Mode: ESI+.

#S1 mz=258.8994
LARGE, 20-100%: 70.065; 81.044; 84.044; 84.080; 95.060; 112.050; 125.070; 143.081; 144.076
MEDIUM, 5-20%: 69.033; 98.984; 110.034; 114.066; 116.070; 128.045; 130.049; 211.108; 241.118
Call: No confident formula. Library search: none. RT 0.8 min.

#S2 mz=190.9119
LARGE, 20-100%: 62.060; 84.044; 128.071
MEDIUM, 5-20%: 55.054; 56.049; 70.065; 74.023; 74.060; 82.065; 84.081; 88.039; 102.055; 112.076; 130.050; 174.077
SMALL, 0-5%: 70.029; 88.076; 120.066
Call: No confident formula. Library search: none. RT 0.8 min.

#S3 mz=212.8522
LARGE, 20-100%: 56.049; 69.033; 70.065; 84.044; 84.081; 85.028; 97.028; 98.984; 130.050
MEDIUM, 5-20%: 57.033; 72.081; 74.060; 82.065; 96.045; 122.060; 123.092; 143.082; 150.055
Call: No confident formula. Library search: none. RT 0.8 min.

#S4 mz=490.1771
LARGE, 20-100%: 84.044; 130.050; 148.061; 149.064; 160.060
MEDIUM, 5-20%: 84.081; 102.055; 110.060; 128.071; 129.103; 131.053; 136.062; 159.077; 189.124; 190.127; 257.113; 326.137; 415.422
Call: Likely magnesium adduct ion: MgC17H30N4O11+. RT 0.8 min.

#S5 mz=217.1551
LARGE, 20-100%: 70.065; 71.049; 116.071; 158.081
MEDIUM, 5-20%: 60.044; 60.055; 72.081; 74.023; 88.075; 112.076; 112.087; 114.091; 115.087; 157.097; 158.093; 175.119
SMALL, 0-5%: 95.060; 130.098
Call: Neutral losses: C3H9N to 158.081. Assigned ions: 158.081 C7H12NO3+, 70.065 C4H8N+. C10H21N2O3+; most likely C10H20N2O3 as [M+H]+. No structure assigned. RT 0.8 min.

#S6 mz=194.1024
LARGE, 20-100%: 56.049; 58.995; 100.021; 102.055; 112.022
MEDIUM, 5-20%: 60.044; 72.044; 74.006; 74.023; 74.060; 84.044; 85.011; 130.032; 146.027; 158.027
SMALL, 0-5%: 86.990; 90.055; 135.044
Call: C7H16NO5+; most likely C7H15NO5 as [M+H]+. No structure assigned. RT 0.8 min.

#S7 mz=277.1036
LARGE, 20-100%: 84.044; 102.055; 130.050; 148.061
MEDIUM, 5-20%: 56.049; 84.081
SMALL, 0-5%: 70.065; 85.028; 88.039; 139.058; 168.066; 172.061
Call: Neutral losses: C5H7NO3 to 148.061. Main product ions: 130.050 C5H8NO3+, 84.044 C4H6NO+. [M+H]+ of C10H16N2O7; a weak lead is Glu-glu, NC(CCC(=O)O)C(=O)NC(CCC(=O)O)C(=O)O or something close to it. Class: Carboxylic acids and derivatives. RT 0.9 min.
Structure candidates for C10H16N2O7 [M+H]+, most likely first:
- Glu-glu, NC(CCC(=O)O)C(=O)NC(CCC(=O)O)C(=O)O: 66%
- .gamma.-Glutamyl-L-glutamic Acid, NC(CCC(=O)NC(CCC(=O)O)C(=O)O)C(=O)O: 7%
- other: 27%

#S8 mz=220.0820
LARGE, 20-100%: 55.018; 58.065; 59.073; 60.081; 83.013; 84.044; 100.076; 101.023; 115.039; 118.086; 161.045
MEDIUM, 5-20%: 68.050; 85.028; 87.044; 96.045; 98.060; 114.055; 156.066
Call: Neutral losses: CH2O2 + H2O to 156.066. Fragments: 161.045 C6H9O5+, 118.086 C5H12NO2+, 101.023 C4H5O3+, 84.044 C4H6NO+, 60.081 C3H10N+, 58.065 C3H8N+. C8H14NO6+; most likely C8H13NO6 as [M+H]+. No structure assigned. RT 0.9 min.

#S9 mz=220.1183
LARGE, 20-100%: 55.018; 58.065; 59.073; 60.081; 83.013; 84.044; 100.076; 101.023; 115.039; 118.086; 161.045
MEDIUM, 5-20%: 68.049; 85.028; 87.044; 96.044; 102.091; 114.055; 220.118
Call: Neutral losses: C3H9N to 161.045, C6H10O5 to 58.065. C9H18NO5+; most likely C9H17NO5 as [M+H]+. No structure assigned. RT 0.9 min.

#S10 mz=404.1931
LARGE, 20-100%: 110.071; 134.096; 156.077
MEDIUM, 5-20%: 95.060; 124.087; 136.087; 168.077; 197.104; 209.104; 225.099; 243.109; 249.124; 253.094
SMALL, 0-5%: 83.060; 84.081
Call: [M+H]+ of C19H25N5O5; a weak lead is CNC(Cc1ccccc1)C(=O)NC(CNC(Cc1c[nH]cn1)C(=O)O)C(=O)O or something close to it. Class: Carboxylic acids and derivatives. RT 0.9 min.
Structure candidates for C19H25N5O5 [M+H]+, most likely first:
- CNC(Cc1ccccc1)C(=O)NC(CNC(Cc1c[nH]cn1)C(=O)O)C(=O)O: 68%
- other: 32%

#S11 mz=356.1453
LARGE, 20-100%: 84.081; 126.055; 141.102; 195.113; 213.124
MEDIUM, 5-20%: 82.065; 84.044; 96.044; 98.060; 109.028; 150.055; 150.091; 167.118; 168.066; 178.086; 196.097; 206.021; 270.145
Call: Low-mass fragments fit 141.102 C7H13N2O+, 126.055 C6H8NO2+, 84.081 C5H10N+, 84.044 C4H6NO+, 82.065 C5H8N+. Possible markers: 84.081 (lysine or pipecolate immonium). Candidate ion formulas, none certain: C15H22N3O7+ 0.73. If right, neutral C15H21N3O7, [M+H]+. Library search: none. RT 0.9 min.

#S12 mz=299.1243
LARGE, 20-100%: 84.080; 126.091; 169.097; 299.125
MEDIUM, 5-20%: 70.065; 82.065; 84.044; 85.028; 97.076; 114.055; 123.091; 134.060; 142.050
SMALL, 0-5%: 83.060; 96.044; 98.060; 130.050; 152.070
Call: Ion formula C13H19N2O6+; adduct and structure open. This scan alone may not settle the call. RT 0.9 min.

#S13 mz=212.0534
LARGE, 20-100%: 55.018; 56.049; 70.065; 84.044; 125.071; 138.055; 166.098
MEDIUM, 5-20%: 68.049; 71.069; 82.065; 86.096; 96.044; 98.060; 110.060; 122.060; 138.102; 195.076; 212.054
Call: Best ion formula, uncertain: C7H11NNaO5+. This ion alone may not settle the call. RT 0.9 min.

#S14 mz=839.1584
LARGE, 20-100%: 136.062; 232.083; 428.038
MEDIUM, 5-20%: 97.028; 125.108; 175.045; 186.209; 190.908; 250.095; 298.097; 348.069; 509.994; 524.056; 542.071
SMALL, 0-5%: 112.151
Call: Low-mass fragments fit 136.062 C5H6N5+, 97.028 C5H5O2+. Possible markers: 136.062 (protonated adenine). No confident formula. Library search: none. RT 0.9 min.

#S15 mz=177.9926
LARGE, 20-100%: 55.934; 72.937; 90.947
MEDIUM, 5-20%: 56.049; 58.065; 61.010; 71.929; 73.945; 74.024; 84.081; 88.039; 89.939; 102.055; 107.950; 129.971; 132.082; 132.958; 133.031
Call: Reads as inorganic or metal-containing ion. RT 1.0 min.

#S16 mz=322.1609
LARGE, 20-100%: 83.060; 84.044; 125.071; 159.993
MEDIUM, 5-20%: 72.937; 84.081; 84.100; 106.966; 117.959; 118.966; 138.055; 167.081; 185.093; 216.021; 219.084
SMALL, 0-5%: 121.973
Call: Candidate ion formulas, none certain: C12H24N3O7+ 0.57. If right, neutral C12H23N3O7, [M+H]+. If C12H24N3O7+: peaks explained: 125.071 C6H9N2O+, 84.044 C4H6NO+, 83.060 C4H7N2+. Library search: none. RT 1.0 min.

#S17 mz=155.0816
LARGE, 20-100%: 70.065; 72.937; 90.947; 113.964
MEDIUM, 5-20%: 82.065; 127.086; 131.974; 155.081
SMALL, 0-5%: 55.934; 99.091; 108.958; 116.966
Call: Assigned ions: 127.086 C6H11N2O+, 99.091 C5H11N2+, 82.065 C5H8N+, 70.065 C4H8N+. Best ion formula, uncertain: C7H11N2O2+. Much of the strong signal is not assigned to this ion. RT 1.0 min.

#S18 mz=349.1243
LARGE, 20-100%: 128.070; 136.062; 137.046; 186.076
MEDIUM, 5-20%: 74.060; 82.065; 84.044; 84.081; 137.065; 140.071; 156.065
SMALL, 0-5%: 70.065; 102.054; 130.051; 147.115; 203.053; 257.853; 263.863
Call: C13H21N2O9+; most likely C13H20N2O9 as [M+H]+. No structure assigned. This scan alone may not settle the call. RT 1.1 min.

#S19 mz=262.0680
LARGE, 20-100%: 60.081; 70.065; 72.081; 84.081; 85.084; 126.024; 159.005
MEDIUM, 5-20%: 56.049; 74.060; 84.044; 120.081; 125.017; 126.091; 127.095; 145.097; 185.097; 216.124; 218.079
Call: Low-mass fragments fit 84.081 C5H10N+, 74.060 C3H8NO+, 72.081 C4H10N+, 70.065 C4H8N+, 60.081 C3H10N+. Possible markers: 84.081 (lysine or pipecolate immonium), 70.065 (proline immonium). No confident formula. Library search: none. RT 1.1 min.

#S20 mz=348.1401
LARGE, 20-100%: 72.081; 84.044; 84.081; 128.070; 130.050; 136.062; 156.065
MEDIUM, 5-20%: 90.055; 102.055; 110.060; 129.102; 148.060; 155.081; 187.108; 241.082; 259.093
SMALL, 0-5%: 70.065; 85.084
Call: Best ion formula, uncertain: C13H22N3O8+. RT 1.1 min.
Structure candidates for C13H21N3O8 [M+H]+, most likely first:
- CC(NC(=O)CCC(NC(=O)CCC(N)C(=O)O)C(=O)O)C(=O)O: 14%
- CC(NC(=O)CCC(N)C(=O)O)C(=O)NC(CCC(=O)O)C(=O)O (in silico): 6%
- other: 80%

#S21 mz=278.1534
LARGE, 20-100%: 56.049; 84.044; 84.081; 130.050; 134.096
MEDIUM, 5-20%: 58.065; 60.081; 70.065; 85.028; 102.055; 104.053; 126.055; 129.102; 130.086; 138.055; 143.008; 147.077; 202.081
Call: Low-mass fragments fit 134.096 C9H12N+, 130.050 C5H8NO3+, 84.081 C5H10N+, 84.044 C4H6NO+, 56.049 C3H6N+. Possible markers: 84.081 (lysine or pipecolate immonium), 84.044 (glutamate or glutamine fragment). Candidate ion formulas, none certain: C11H24N3O3S+ 0.45; C19H20NO+ 0.14. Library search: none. RT 1.1 min.

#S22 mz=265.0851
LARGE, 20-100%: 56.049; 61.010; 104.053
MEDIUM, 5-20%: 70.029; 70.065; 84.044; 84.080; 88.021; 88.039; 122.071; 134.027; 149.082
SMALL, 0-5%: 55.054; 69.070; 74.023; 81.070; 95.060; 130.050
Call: [M+H]+ of C9H16N2O5S; best candidate, uncertain: CSCCC(NC(=O)CC(N)C(=O)O)C(=O)O. This scan alone may not settle the call. RT 1.1 min.
Structure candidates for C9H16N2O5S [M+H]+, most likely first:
- CSCCC(NC(=O)CC(N)C(=O)O)C(=O)O: 58%
- Asp-Met, CSCCC(NC(=O)C(N)CC(=O)O)C(=O)O: 3%
- other: 39%

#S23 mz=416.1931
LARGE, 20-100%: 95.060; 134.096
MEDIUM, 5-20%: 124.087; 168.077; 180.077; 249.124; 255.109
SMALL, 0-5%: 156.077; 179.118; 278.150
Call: Assigned ions: 134.096 C9H12N+, 95.060 C5H7N2+. Best ion formula, uncertain: C20H26N5O5+. RT 1.1 min.

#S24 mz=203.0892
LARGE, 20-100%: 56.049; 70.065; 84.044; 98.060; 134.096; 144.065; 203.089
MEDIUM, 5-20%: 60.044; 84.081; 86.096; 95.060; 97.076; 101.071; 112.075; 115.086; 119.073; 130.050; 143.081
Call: Low-mass fragments fit 144.065 C6H10NO3+, 98.060 C5H8NO+, 84.044 C4H6NO+, 70.065 C4H8N+, 56.049 C3H6N+. Possible markers: 84.044 (glutamate or glutamine fragment), 70.065 (proline immonium). No confident formula. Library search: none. RT 1.1 min.

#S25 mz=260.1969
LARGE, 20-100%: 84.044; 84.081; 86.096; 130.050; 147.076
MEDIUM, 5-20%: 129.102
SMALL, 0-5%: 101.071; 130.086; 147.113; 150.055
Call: Main product ions: 147.076 C5H11N2O3+, 130.050 C5H8NO3+, 129.102 C6H13N2O+, 86.096 C5H12N+, 84.081 C5H10N+, 84.044 C4H6NO+. [M+H]+ of C12H25N3O3; probably H-Lys-Leu-OH, CC(C)CC(NC(=O)C(N)CCCCN)C(=O)O or a near isomer. Class: Carboxylic acids and derivatives. RT 1.1 min.
Structure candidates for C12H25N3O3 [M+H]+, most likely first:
- Lysyl-Isoleucine, CCC(C)C(NC(=O)C(N)CCCCN)C(=O)O: 9%
- isoleucyl-lysine, CCC(C)C(N)C(=O)NC(CCCCN)C(=O)O: 5%
- H-Lys-Leu-OH, CC(C)CC(NC(=O)C(N)CCCCN)C(=O)O: 5%
- 6-amino-2-(2-aminohexanoylamino)hexanoic acid, CCCCC(N)C(=O)NC(CCCCN)C(=O)O: 3%
- other: 78%

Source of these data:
Sample origin: Amycolatopsis japonicum
MS platform: Orbitrap ID-X
Preparation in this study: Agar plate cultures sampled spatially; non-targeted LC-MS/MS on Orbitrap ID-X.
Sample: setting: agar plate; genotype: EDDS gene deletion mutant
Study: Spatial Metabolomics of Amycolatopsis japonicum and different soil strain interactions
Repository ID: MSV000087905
